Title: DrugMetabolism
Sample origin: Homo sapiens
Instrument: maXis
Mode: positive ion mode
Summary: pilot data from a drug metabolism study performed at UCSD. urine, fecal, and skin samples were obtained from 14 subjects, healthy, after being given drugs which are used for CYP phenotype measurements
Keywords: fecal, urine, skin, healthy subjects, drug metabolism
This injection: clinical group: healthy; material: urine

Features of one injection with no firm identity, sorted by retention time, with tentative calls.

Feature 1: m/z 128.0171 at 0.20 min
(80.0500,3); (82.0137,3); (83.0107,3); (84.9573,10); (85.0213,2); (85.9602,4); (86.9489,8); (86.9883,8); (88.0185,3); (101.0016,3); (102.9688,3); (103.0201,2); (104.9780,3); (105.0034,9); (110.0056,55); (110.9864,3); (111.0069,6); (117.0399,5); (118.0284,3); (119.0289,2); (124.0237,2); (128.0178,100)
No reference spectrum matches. Ranked ion formulas (unconfirmed): C5H6NOS+, score 0.40. Precursor loses H2O to 110.0056. Fragments with one fitting formula: 80.0500 C5H6N+.

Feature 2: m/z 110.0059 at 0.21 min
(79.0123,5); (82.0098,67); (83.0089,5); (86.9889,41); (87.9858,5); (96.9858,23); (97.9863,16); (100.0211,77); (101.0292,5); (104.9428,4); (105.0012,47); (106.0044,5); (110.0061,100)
Composition C5H4NS+; not identified further. Another ion of the same compound would help confirm this. Much of the strong signal is not assigned to this ion.

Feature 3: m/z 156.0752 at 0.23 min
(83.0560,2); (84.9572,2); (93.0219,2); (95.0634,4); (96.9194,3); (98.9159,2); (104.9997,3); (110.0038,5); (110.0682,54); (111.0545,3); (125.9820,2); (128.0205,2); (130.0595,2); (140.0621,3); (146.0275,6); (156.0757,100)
Composition C6H10N3O2+; not identified further. A better scan would help confirm this.
